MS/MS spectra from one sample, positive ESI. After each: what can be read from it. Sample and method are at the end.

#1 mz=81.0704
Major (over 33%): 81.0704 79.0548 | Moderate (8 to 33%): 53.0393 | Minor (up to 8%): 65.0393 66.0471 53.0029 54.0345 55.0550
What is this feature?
Losses from the precursor: C2H4 to 53.0393. Fragments with one fitting formula: 79.0548 C6H7+. Retention time: 3 s.

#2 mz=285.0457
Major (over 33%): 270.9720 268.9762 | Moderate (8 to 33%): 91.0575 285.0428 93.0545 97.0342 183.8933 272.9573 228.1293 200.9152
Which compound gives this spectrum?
Likely inorganic or metal-containing ion. (p = 0.80). Retention time: 5 s.

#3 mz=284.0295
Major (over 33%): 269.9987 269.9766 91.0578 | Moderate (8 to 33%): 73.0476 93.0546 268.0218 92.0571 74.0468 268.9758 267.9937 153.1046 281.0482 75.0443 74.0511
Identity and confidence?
Fragments with one fitting formula: 93.0546 C3H9O3+, 75.0443 C3H7O2+. Retention time: 6 s.

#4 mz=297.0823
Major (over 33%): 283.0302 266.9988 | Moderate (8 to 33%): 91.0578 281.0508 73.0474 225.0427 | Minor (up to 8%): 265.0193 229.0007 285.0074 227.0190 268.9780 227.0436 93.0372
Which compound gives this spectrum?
Probably not a sample metabolite as such: iron adduct ion, FeC10H25O4S+. (p = 0.68). Retention time: 7 s.

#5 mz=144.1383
Major (over 33%): 88.0762 [C4H10NO+] 70.0656 [C4H8N+] | Moderate (8 to 33%): 57.0705 [C4H9+] | Minor (up to 8%): 144.1383 [C8H18NO+ (precursor)] 83.1025 80.0200 83.9279 80.0657
Which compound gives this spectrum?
[M+H]+ of C8H17NO; probably Valnoctamide, CCC(C)C(CC)C(N)=O or a near isomer. Likely class: Fatty Acyls. (p = 0.73). Retention time: 7 s.
Chance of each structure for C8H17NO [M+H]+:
Valnoctamide, CCC(C)C(CC)C(N)=O 0.30
1-tert-butylpyrrolidin-3-ol, CC(C)(C)N1CCC(O)C1 0.04
none of these 0.66

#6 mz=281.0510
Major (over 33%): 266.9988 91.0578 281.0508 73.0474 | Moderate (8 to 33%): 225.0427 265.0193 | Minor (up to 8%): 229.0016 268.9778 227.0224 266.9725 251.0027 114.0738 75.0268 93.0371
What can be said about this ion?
Likely siloxane background ion. (p = 0.95). Retention time: 8 s.

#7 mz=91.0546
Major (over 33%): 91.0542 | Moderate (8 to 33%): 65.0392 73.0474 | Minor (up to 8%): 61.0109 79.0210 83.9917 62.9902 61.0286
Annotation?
Likely siloxane background ion. (p = 0.95). Retention time: 9 s.

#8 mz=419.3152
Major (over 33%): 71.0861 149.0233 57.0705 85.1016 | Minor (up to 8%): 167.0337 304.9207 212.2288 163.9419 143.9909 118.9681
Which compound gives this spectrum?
Fragments with one fitting formula: 149.0233 C8H5O3+, 85.1016 C6H13+, 71.0861 C5H11+. Retention time: 9 s.

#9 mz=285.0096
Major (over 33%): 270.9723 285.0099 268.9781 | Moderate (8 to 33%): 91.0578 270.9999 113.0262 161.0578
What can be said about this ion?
Likely inorganic or metal-containing ion. (p = 0.80). Retention time: 12 s.

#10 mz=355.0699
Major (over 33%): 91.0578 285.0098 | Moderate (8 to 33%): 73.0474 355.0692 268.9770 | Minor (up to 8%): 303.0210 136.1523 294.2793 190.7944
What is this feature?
Likely siloxane background ion. (p = 0.95). Retention time: 12 s.

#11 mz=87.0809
Major (over 33%): 69.0705 [C5H9+] 55.0549 [C4H7+] | Moderate (8 to 33%): 87.0809 [C5H11O+ (precursor)] 59.0498 [C3H7O+] | Minor (up to 8%): 53.0029 67.0548 57.0706 53.0392
What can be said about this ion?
Ion C5H11O+, likely [M+H]+ of C5H10O; structure open. (p = 0.88). Retention time: 14 s.
Chance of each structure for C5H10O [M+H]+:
Pentanal, CCCCC=O 0.28
Cyclopentanol, OC1CCCC1 0.06
1-Penten-3-ol, C=CC(O)CC 0.05
Tetrahydropyran, C1CCOCC1 0.05
none of these 0.56

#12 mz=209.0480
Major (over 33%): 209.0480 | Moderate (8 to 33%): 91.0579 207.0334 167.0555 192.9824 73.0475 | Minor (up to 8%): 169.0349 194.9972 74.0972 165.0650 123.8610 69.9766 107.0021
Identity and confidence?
Likely siloxane background ion. (p = 0.95). Retention time: 14 s.

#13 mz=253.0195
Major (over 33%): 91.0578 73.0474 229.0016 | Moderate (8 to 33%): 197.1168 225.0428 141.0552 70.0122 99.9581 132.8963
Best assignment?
Probably not a sample metabolite as such: iron adduct ion, FeC7H17O4S+. This scan alone may not settle the call. (p = 0.90). Retention time: 15 s.

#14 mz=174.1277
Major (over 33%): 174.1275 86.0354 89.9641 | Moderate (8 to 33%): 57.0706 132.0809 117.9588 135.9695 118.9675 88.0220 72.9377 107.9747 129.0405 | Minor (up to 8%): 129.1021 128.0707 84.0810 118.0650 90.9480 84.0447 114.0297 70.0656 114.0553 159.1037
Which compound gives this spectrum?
Ion C12H16N+, likely [M+H]+ of C12H15N; structure open. Much of the strong signal is not assigned to this ion. Retention time: 17 s.

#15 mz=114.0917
Major (over 33%): 114.0916 [C6H12NO+ (precursor)] | Moderate (8 to 33%): 72.0814 [C4H10N+] 69.0705 [C5H9+] 72.9377 | Minor (up to 8%): 91.0578 90.9482 58.0658 [C3H8N+] 58.0294 [C2H4NO+] 73.0474 70.0657 [C4H8N+] 86.0969 [C5H12N+] 56.0502 [C3H6N+] 55.0549 [C4H7+] 97.0766 96.0812 [C6H10N+] 86.0605 [C4H8NO+] 84.0814 [C5H10N+] 60.0450 [C2H6NO+] 108.9585 72.0450 [C3H6NO+] 71.0611 97.0653 [C6H9O+]
Best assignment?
Ion C6H12NO+, likely [M+H]+ of C6H11NO; structure open. (p = 0.70). Retention time: 19 s.
Chance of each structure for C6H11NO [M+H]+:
Caprolactam, OC1=NCCCCC1 0.17
3-iminohexan-2-one, CCCC(=N)C(C)=O 0.06
none of these 0.77

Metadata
Organism or sample type: Synechococcus elongatus
MS platform: Q Exactive HF
Preparation in this study: Cells extracted with 20% or 80% methanol; LC-MS/MS on a Q Exactive HF.
Genotype: cutA deletion
Strain: PCC 7942
Extract: 80% methanol
Data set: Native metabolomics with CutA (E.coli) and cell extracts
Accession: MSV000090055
